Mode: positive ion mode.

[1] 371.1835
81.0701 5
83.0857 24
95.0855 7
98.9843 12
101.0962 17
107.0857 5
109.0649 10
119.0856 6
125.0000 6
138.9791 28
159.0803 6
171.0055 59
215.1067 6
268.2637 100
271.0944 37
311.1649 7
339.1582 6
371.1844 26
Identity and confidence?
Best ion formula, uncertain: C20H28NaO5+. This ion alone may not settle the call. Confidence 0.62. RT 9.5 min.
Peaks: 371.1844 = C20H28NaO5+ (precursor); 311.1649 = C20H23O3+; 271.0944 = C14H16NaO4+; 215.1067 = C14H15O2+; 159.0803 = C11H11O+; 119.0856 = C9H11+; 109.0649 = C7H9O+; 107.0857 = C8H11+; 101.0962 = C6H13O+; 95.0855 = C7H11+; 83.0857 = C6H11+; 81.0701 = C6H9+

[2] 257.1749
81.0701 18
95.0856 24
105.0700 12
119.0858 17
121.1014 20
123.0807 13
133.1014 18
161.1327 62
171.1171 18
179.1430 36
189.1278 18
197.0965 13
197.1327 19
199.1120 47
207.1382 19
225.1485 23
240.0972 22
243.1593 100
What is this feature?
A weak lead: FA 13:2;O2 methyl ester, C14H24O4, [M+H]+. Confidence 0.54. RT 9.5 min.
Peaks: 243.1593 = C13H23O4+; 225.1485 = C13H21O3+; 207.1382 = C13H19O2+; 189.1278 = C13H17O+; 179.1430 = C12H19O+; 171.1171 = C13H15+; 161.1327 = C12H17+; 133.1014 = C10H13+; 123.0807 = C8H11O+; 121.1014 = C9H13+; 119.0858 = C9H11+; 105.0700 = C8H9+; 95.0856 = C7H11+; 81.0701 = C6H9+

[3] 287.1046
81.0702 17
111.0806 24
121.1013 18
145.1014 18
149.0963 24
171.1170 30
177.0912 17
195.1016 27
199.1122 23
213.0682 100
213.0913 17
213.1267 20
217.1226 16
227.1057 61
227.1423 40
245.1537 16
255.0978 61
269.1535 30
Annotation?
Best ion formula, uncertain: C15H20KO3+. Confidence 0.57. RT 9.5 min.
Peaks: 217.1226 = C14H17O2+; 213.1267 = C15H17O+; 213.0682 = C12H14KO+; 199.1122 = C14H15O+; 195.1016 = C11H15O3+; 177.0912 = C11H13O2+; 171.1170 = C13H15+; 149.0963 = C10H13O+; 145.1014 = C11H13+; 121.1013 = C9H13+; 111.0806 = C7H11O+; 81.0702 = C6H9+

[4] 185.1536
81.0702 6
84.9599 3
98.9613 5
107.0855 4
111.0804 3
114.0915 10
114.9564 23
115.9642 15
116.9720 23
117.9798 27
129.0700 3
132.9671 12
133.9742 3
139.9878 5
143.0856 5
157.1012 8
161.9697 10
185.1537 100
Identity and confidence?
Reads as inorganic or metal-containing ion. Confidence 0.80. RT 9.6 min.

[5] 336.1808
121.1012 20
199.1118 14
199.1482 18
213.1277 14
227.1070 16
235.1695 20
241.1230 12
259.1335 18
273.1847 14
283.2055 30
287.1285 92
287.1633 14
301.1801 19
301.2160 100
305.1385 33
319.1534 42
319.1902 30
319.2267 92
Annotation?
Ion C18H26NO5+, likely [M+NH4]+ of C18H22O5; structure open. Confidence 0.99. RT 9.6 min.
Peaks: 319.1534 = C18H23O5+; 305.1385 = C17H21O5+; 287.1285 = C17H19O4+; 259.1335 = C16H19O3+; 241.1230 = C16H17O2+; 235.1695 = C15H23O2+; 227.1070 = C15H15O2+; 213.1277 = C15H17O+; 199.1482 = C15H19+; 199.1118 = C14H15O+; 121.1012 = C9H13+

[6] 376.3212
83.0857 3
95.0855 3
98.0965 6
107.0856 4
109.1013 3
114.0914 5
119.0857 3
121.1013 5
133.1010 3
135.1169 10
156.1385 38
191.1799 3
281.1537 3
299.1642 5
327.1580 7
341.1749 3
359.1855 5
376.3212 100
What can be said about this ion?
Best ion formula, uncertain: C24H42NO2+. Confidence 0.72. RT 9.6 min.
Peaks: 376.3212 = C24H42NO2+ (precursor); 191.1799 = C14H23+; 156.1385 = C9H18NO+; 135.1169 = C10H15+; 133.1010 = C10H13+; 121.1013 = C9H13+; 119.0857 = C9H11+; 114.0914 = C6H12NO+; 109.1013 = C8H13+; 107.0856 = C8H11+; 98.0965 = C6H12N+; 95.0855 = C7H11+; 83.0857 = C6H11+

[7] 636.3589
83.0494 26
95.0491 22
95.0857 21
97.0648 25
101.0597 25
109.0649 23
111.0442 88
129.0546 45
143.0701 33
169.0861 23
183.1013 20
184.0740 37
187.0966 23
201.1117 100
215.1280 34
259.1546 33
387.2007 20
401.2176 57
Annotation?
Ranked ion formulas (unconfirmed): C30H54NO13+ (score 0.82, explains 95%). If right, neutral C30H50O13, [M+NH4]+. Assuming C30H54NO13+: assigned ions: 401.2176 C20H33O8+, 387.2007 C19H31O8+, 259.1546 C13H23O5+, 215.1280 C11H19O4+, 201.1117 C10H17O4+, 187.0966 C9H15O4+, 183.1013 C10H15O3+, 169.0861 C9H13O3+, 143.0701 C7H11O3+, 129.0546 C6H9O3+, 111.0442 C6H7O2+, 109.0649 C7H9O+, 101.0597 C5H9O2+, 97.0648 C6H9O+, 95.0857 C7H11+, 95.0491 C6H7O+, 83.0494 C5H7O+. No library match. RT 9.7 min.

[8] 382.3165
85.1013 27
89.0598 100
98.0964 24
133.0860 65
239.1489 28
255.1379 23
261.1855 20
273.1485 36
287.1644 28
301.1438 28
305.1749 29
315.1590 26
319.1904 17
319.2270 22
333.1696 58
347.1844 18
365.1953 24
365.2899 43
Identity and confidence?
Ion formula C19H44NO6+; adduct and structure open. Some main peaks are unassigned, so the spectrum may be mixed. RT 9.8 min.

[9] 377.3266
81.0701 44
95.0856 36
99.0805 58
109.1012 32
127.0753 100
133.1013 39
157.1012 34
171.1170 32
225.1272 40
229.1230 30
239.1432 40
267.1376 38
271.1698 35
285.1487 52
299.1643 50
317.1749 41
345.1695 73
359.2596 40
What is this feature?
Best ion formula, uncertain: C21H45O5+. This spectrum alone may not be enough to confirm it. RT 9.8 min.

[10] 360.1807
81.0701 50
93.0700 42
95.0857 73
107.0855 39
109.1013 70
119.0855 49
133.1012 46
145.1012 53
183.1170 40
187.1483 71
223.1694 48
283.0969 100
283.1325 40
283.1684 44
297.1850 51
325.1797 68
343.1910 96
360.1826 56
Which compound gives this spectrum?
Best ion formula, uncertain: C20H26NO5+. Confidence 0.81. RT 9.9 min.
Peaks: 360.1826 = C20H26NO5+ (precursor); 283.1325 = C18H19O3+; 283.0969 = C17H15O4+; 223.1694 = C14H23O2+; 187.1483 = C14H19+; 183.1170 = C14H15+; 145.1012 = C11H13+; 133.1012 = C10H13+; 119.0855 = C9H11+; 109.1013 = C8H13+; 107.0855 = C8H11+; 95.0857 = C7H11+; 93.0700 = C7H9+; 81.0701 = C6H9+

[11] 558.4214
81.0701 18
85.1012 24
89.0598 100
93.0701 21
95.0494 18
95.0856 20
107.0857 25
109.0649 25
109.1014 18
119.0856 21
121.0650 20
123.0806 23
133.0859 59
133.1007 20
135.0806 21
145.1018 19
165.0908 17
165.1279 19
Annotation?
Best ion formula, uncertain: C27H60NO10+. Confidence 0.57. RT 9.9 min.
Peaks: 165.1279 = C11H17O+; 165.0908 = C10H13O2+; 145.1018 = C11H13+; 135.0806 = C9H11O+; 133.1007 = C10H13+; 133.0859 = C6H13O3+; 123.0806 = C8H11O+; 121.0650 = C8H9O+; 119.0856 = C9H11+; 109.1014 = C8H13+; 109.0649 = C7H9O+; 107.0857 = C8H11+; 95.0856 = C7H11+; 95.0494 = C6H7O+; 93.0701 = C7H9+; 89.0598 = C4H9O2+; 85.1012 = C6H13+; 81.0701 = C6H9+

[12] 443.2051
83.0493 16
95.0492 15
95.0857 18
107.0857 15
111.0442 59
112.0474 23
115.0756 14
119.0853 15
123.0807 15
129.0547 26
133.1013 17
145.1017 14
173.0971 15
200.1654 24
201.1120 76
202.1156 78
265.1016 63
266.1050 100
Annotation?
Fragments with one fitting formula: 145.1017 C11H13+, 133.1013 C10H13+, 129.0547 C6H9O3+, 123.0807 C8H11O+, 119.0853 C9H11+, 115.0756 C6H11O2+, 111.0442 C6H7O2+, 107.0857 C8H11+, 95.0857 C7H11+, 95.0492 C6H7O+, 83.0493 C5H7O+. No confident formula. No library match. RT 9.9 min.

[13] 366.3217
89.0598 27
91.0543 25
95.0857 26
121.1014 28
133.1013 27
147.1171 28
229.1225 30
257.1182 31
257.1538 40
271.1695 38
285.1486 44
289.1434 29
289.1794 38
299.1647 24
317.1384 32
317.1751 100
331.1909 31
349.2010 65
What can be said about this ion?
Fragments with one fitting formula: 147.1171 C11H15+, 133.1013 C10H13+, 121.1014 C9H13+, 95.0857 C7H11+, 91.0543 C7H7+, 89.0598 C4H9O2+. No confident formula. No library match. RT 9.9 min.

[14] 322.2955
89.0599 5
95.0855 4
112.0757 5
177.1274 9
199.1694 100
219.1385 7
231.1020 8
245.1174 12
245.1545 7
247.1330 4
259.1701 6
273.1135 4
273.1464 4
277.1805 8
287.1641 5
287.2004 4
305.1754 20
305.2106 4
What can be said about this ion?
Best ion formula, uncertain: C17H40NO4+. This spectrum alone may not be enough to confirm it. Some main peaks are unassigned, so the spectrum may be mixed. RT 9.9 min.

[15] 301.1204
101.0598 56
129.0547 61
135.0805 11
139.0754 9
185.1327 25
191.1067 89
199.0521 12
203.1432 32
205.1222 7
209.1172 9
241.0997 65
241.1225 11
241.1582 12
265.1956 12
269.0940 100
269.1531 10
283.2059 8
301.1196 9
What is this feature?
Reads as calcium adduct ion (CaC12H23NO5+). Confidence 0.57. RT 10.0 min.

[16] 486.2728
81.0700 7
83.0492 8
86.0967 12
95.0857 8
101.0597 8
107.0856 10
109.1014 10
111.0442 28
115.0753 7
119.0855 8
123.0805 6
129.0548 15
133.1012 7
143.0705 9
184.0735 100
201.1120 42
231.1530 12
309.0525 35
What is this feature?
Fragments with one fitting formula: 143.0705 C7H11O3+, 133.1012 C10H13+, 129.0548 C6H9O3+, 123.0805 C8H11O+, 119.0855 C9H11+, 115.0753 C6H11O2+, 111.0442 C6H7O2+, 109.1014 C8H13+, 107.0856 C8H11+, 101.0597 C5H9O2+, 95.0857 C7H11+, 86.0967 C5H12N+, 83.0492 C5H7O+, 81.0700 C6H9+. No confident formula. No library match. RT 10.0 min.

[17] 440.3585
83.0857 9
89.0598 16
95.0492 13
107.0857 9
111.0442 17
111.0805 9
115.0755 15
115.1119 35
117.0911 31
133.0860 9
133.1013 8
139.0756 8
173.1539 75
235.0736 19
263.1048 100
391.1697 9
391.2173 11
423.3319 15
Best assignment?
Ion C22H50NO7+, likely [M+NH4]+ of C22H46O7; structure open. Confidence 0.94. RT 10.0 min.
Peaks: 423.3319 = C22H47O7+; 173.1539 = C10H21O2+; 139.0756 = C8H11O2+; 133.1013 = C10H13+; 133.0860 = C6H13O3+; 117.0911 = C6H13O2+; 115.1119 = C7H15O+; 115.0755 = C6H11O2+; 111.0805 = C7H11O+; 111.0442 = C6H7O2+; 107.0857 = C8H11+; 95.0492 = C6H7O+; 89.0598 = C4H9O2+; 83.0857 = C6H11+

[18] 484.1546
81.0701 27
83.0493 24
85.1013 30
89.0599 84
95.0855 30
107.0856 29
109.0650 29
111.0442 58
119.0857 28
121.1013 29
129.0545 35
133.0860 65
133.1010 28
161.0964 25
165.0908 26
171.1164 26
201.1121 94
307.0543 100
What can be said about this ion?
Fragments with one fitting formula: 133.1010 C10H13+, 133.0860 C6H13O3+, 129.0545 C6H9O3+, 121.1013 C9H13+, 119.0857 C9H11+, 111.0442 C6H7O2+, 109.0650 C7H9O+, 107.0856 C8H11+, 95.0855 C7H11+, 89.0599 C4H9O2+, 85.1013 C6H13+, 83.0493 C5H7O+, 81.0701 C6H9+. No confident formula. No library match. RT 10.0 min.

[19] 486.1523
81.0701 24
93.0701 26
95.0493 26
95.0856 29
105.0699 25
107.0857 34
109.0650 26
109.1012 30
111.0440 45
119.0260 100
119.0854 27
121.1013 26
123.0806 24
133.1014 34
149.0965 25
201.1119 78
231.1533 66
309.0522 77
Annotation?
Fragments with one fitting formula: 149.0965 C10H13O+, 133.1014 C10H13+, 123.0806 C8H11O+, 121.1013 C9H13+, 119.0854 C9H11+, 111.0440 C6H7O2+, 109.1012 C8H13+, 109.0650 C7H9O+, 107.0857 C8H11+, 105.0699 C8H9+, 95.0856 C7H11+, 95.0493 C6H7O+, 93.0701 C7H9+, 81.0701 C6H9+. Ranked ion formulas (unconfirmed): C21H29NO10P+ (score 0.28, explains 89%). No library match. RT 10.0 min.

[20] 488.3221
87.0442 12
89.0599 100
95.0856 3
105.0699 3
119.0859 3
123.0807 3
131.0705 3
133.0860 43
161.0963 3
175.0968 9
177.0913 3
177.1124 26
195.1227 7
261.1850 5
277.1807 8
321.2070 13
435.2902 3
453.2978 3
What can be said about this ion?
Best ion formula, uncertain: C25H46NO8+. Confidence 0.64. RT 10.1 min.
Peaks: 261.1850 = C17H25O2+; 195.1227 = C8H19O5+; 177.1124 = C8H17O4+; 175.0968 = C8H15O4+; 133.0860 = C6H13O3+; 89.0599 = C4H9O2+; 87.0442 = C4H7O2+

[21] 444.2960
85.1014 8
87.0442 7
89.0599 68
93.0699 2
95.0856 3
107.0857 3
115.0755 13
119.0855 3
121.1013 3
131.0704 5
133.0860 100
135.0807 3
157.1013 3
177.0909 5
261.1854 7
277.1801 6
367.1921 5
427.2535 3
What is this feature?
Best ion formula, uncertain: C23H42NO7+. This spectrum alone may not be enough to confirm it. Confidence 0.73. RT 10.1 min.
Peaks: 177.0909 = C11H13O2+; 133.0860 = C6H13O3+; 131.0704 = C6H11O3+; 115.0755 = C6H11O2+; 89.0599 = C4H9O2+; 87.0442 = C4H7O2+; 85.1014 = C6H13+

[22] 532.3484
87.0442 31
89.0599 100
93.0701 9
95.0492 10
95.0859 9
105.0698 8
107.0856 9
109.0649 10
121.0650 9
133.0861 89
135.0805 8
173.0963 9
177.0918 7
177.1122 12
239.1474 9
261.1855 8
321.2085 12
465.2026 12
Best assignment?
Best ion formula, uncertain: C27H50NO9+. Confidence 0.81. RT 10.1 min.
Peaks: 261.1855 = C17H25O2+; 177.1122 = C8H17O4+; 177.0918 = C11H13O2+; 173.0963 = C12H13O+; 135.0805 = C9H11O+; 133.0861 = C6H13O3+; 121.0650 = C8H9O+; 109.0649 = C7H9O+; 107.0856 = C8H11+; 105.0698 = C8H9+; 95.0859 = C7H11+; 95.0492 = C6H7O+; 93.0701 = C7H9+; 89.0599 = C4H9O2+; 87.0442 = C4H7O2+

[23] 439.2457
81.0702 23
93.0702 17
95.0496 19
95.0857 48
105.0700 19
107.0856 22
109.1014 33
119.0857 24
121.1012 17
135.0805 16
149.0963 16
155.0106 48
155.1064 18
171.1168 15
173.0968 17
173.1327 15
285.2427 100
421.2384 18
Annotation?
A weak lead: LPG 14:0, C20H41O9P, [M+H-H2O]+. Confidence 0.69. RT 10.2 min.
Peaks: 285.2427 = C17H33O3+; 173.1327 = C13H17+; 173.0968 = C12H13O+; 171.1168 = C13H15+; 155.1064 = C9H15O2+; 155.0106 = C3H8O5P+; 149.0963 = C10H13O+; 135.0805 = C9H11O+; 121.1012 = C9H13+; 119.0857 = C9H11+; 109.1014 = C8H13+; 107.0856 = C8H11+; 105.0700 = C8H9+; 95.0857 = C7H11+; 95.0496 = C6H7O+; 93.0702 = C7H9+; 81.0702 = C6H9+

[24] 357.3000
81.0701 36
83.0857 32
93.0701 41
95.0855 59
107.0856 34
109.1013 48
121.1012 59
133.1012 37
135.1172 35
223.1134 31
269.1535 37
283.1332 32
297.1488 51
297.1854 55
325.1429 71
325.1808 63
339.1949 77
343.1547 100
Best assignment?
Best ion formula, uncertain: C21H41O4+. RT 10.3 min.

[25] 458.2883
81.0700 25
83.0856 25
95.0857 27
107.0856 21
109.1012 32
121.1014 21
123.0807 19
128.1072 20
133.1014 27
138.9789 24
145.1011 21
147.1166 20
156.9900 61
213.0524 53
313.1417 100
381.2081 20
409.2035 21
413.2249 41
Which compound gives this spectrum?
Fragments with one fitting formula: 147.1166 C11H15+, 145.1011 C11H13+, 133.1014 C10H13+, 128.1072 C7H14NO+, 123.0807 C8H11O+, 121.1014 C9H13+, 109.1012 C8H13+, 107.0856 C8H11+, 95.0857 C7H11+, 83.0856 C6H11+, 81.0700 C6H9+. Ranked ion formulas (unconfirmed): C20H45NO8P+ (score 0.10, explains 86%). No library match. RT 10.3 min.

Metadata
Source given for the study: Ocean Environmental Samples
MS platform: Q Exactive
Method: Q Exactive LC-MS
Data set: 220420 PlumesBlooms EnvMetabOrbi
MassIVE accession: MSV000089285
